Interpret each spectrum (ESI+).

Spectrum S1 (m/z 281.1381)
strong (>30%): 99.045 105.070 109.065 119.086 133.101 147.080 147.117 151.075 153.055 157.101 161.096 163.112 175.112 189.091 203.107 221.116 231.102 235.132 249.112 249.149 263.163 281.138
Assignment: Ion C15H21O5+, likely [M+H]+ of C15H20O5; structure open. A better scan would help confirm this. Eluted at 7.9 min.
Peaks:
281.138 = precursor
249.112 = C14H17O4+
231.102 = C14H15O3+
203.107 = C13H15O2+
189.091 = C12H13O2+
175.112 = C12H15O+
163.112 = C11H15O+
161.096 = C11H13O+
153.055 = C8H9O3+
151.075 = C9H11O2+
147.117 = C11H15+
147.080 = C10H11O+
133.101 = C10H13+
119.086 = C9H11+
109.065 = C7H9O+
105.070 = C8H9+
99.045 = C5H7O2+

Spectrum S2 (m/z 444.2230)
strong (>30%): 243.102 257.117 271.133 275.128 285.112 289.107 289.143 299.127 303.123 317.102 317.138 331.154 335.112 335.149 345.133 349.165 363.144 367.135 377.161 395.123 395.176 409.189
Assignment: Ion C21H34NO9+, likely [M+NH4]+ of C21H30O9; structure open. Eluted at 7.6 min.

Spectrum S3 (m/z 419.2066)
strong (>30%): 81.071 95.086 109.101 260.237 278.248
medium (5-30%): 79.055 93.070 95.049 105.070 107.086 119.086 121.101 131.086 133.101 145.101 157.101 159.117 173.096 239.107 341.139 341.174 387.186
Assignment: Composition C23H31O7+; not identified further. A better scan would help confirm this. Eluted at 8.4 min.
Peaks:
341.139 = C20H21O5+
239.107 = C16H15O2+
159.117 = C12H15+
133.101 = C10H13+
131.086 = C10H11+
121.101 = C9H13+
119.086 = C9H11+
109.101 = C8H13+
107.086 = C8H11+
105.070 = C8H9+
95.086 = C7H11+
95.049 = C6H7O+
93.070 = C7H9+
81.071 = C6H9+
79.055 = C6H7+

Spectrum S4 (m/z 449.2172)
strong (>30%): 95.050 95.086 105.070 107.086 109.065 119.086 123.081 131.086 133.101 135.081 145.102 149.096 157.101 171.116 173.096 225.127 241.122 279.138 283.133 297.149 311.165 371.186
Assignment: Best ion formula, uncertain: C24H33O8+. Eluted at 8.5 min.
Peaks:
371.186 = C22H27O5+
311.165 = C20H23O3+
297.149 = C19H21O3+
283.133 = C18H19O3+
241.122 = C16H17O2+
225.127 = C16H17O+
149.096 = C10H13O+
135.081 = C9H11O+
133.101 = C10H13+
131.086 = C10H11+
123.081 = C8H11O+
119.086 = C9H11+
109.065 = C7H9O+
107.086 = C8H11+
105.070 = C8H9+
95.086 = C7H11+
95.050 = C6H7O+

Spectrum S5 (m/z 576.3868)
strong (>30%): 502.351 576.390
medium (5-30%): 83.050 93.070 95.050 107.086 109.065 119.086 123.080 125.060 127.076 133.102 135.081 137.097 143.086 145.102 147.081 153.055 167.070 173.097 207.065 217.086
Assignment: Ion C31H55NNaO7+, likely [M+Na]+ of C31H55NO7; structure open. A better scan would help confirm this. Eluted at 8.4 min.
Peaks:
576.390 = precursor
502.351 = C28H49NNaO5+
217.086 = C13H13O3+
207.065 = C11H11O4+
167.070 = C9H11O3+
153.055 = C8H9O3+
147.081 = C10H11O+
143.086 = C11H11+
137.097 = C9H13O+
135.081 = C9H11O+
133.102 = C10H13+
127.076 = C7H11O2+
125.060 = C7H9O2+
123.080 = C8H11O+
119.086 = C9H11+
109.065 = C7H9O+
107.086 = C8H11+
95.050 = C6H7O+
93.070 = C7H9+
83.050 = C5H7O+

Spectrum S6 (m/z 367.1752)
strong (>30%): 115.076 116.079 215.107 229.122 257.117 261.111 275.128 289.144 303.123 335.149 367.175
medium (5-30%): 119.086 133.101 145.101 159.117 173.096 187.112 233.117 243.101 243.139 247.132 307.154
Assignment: Ion C19H27O7+, likely [M+H]+ of C19H26O7; structure open. Eluted at 8.6 min.
Peaks:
367.175 = precursor
335.149 = C18H23O6+
307.154 = C17H23O5+
303.123 = C17H19O5+
289.144 = C17H21O4+
275.128 = C16H19O4+
257.117 = C16H17O3+
243.139 = C16H19O2+
229.122 = C15H17O2+
215.107 = C14H15O2+
187.112 = C13H15O+
159.117 = C12H15+
133.101 = C10H13+
119.086 = C9H11+
115.076 = C6H11O2+

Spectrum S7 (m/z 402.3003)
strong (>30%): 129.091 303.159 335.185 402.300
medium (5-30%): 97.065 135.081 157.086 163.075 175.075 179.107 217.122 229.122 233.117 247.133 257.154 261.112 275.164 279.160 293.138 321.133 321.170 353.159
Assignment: Best ion formula, uncertain: C25H40NO3+. Eluted at 8.9 min.
Peaks:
402.300 = precursor
275.164 = C17H23O3+
257.154 = C17H21O2+
247.133 = C15H19O3+
229.122 = C15H17O2+
217.122 = C14H17O2+
179.107 = C11H15O2+
175.075 = C11H11O2+
163.075 = C10H11O2+
135.081 = C9H11O+
129.091 = C7H13O2+
97.065 = C6H9O+

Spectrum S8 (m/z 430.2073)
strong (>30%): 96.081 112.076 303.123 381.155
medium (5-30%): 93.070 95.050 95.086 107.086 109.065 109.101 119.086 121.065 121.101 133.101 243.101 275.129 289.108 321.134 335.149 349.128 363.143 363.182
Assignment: Composition C20H32NO9+; not identified further. A better scan would help confirm this. Eluted at 8.2 min.
Peaks:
381.155 = C19H25O8+
349.128 = C18H21O7+
335.149 = C18H23O6+
321.134 = C17H21O6+
303.123 = C17H19O5+
133.101 = C10H13+
121.101 = C9H13+
121.065 = C8H9O+
119.086 = C9H11+
109.101 = C8H13+
109.065 = C7H9O+
107.086 = C8H11+
95.086 = C7H11+
95.050 = C6H7O+
93.070 = C7H9+

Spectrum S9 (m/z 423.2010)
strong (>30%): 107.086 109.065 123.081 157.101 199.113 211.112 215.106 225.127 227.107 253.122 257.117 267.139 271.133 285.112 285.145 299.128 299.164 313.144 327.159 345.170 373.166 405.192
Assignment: Ion C22H31O8+, likely [M+H]+ of C22H30O8; structure open. Eluted at 7.5 min.
Peaks:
405.192 = C22H29O7+
373.166 = C21H25O6+
345.170 = C20H25O5+
327.159 = C20H23O4+
313.144 = C19H21O4+
299.164 = C19H23O3+
271.133 = C17H19O3+
257.117 = C16H17O3+
227.107 = C15H15O2+
225.127 = C16H17O+
211.112 = C15H15O+
199.113 = C14H15O+
123.081 = C8H11O+
109.065 = C7H9O+
107.086 = C8H11+

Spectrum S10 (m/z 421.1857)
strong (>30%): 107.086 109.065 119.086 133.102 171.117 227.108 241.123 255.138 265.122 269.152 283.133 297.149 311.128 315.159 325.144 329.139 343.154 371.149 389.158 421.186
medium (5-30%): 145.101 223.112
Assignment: Ion C22H29O8+, likely [M+H]+ of C22H28O8; structure open. Eluted at 7.7 min.
Peaks:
421.186 = precursor
343.154 = C20H23O5+
329.139 = C19H21O5+
325.144 = C20H21O4+
315.159 = C19H23O4+
311.128 = C19H19O4+
297.149 = C19H21O3+
283.133 = C18H19O3+
241.123 = C16H17O2+
227.108 = C15H15O2+
223.112 = C16H15O+
171.117 = C13H15+
133.102 = C10H13+
119.086 = C9H11+
109.065 = C7H9O+
107.086 = C8H11+

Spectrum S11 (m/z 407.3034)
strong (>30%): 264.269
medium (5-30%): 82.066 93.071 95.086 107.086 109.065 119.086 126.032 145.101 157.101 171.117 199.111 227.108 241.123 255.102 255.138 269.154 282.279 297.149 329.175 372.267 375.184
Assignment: Small ions: 171.117 C13H15+, 119.086 C9H11+, 109.065 C7H9O+, 107.086 C8H11+, 95.086 C7H11+, 93.071 C7H9+, 82.066 C5H8N+. Eluted at 9.0 min.

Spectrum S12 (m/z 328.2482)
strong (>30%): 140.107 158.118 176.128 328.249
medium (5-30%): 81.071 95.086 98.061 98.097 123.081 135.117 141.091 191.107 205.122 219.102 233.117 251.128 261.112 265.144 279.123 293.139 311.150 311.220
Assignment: Tentatively CC(C)CC1NC(=O)CCCCCCCC(C)OC(=O)CC1O or a related isomer (C18H33NO4, [M+H]+). Eluted at 7.9 min.
Peaks:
328.249 = precursor
176.128 = C8H18NO3+
158.118 = C8H16NO2+
141.091 = C8H13O2+
140.107 = C8H14NO+
135.117 = C10H15+
123.081 = C8H11O+
98.097 = C6H12N+
98.061 = C5H8NO+
95.086 = C7H11+
81.071 = C6H9+

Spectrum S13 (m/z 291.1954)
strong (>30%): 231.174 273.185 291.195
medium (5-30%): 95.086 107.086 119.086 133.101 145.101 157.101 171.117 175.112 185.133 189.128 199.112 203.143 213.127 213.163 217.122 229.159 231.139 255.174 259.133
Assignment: Ion C18H27O3+, likely [M+H]+ of C18H26O3; structure open. Eluted at 9.1 min.

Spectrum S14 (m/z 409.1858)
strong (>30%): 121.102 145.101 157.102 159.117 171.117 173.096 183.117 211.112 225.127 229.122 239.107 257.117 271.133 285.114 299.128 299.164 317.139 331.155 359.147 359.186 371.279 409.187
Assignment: Ion C21H29O8+, likely [M+H]+ of C21H28O8; structure open. Eluted at 8.5 min.
Peaks:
409.187 = precursor
331.155 = C19H23O5+
317.139 = C18H21O5+
299.164 = C19H23O3+
299.128 = C18H19O4+
271.133 = C17H19O3+
229.122 = C15H17O2+
225.127 = C16H17O+
211.112 = C15H15O+
183.117 = C14H15+
171.117 = C13H15+
159.117 = C12H15+
121.102 = C9H13+

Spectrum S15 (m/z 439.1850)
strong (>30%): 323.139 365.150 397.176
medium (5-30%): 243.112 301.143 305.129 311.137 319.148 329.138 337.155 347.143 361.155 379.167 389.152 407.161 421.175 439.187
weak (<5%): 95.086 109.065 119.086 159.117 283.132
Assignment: Ion C24H27N2O6+, likely [M+H]+ of C24H26N2O6; structure open. Eluted at 8.5 min.
Peaks:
439.187 = precursor
407.161 = C23H23N2O5+
397.176 = C22H25N2O5+
389.152 = C23H21N2O4+
379.167 = C22H23N2O4+
365.150 = C21H21N2O4+
361.155 = C22H21N2O3+
337.155 = C20H21N2O3+
323.139 = C19H19N2O3+
311.137 = C15H21NO6+•
305.129 = C19H17N2O2+
159.117 = C12H15+
119.086 = C9H11+
109.065 = C7H9O+
95.086 = C7H11+

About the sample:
Source given for the study: environmental samples
MS platform: Q Exactive
Preparation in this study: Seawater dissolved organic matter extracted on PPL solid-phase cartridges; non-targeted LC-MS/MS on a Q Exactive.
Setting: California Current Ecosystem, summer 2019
Extract: PPL solid-phase extraction
Material: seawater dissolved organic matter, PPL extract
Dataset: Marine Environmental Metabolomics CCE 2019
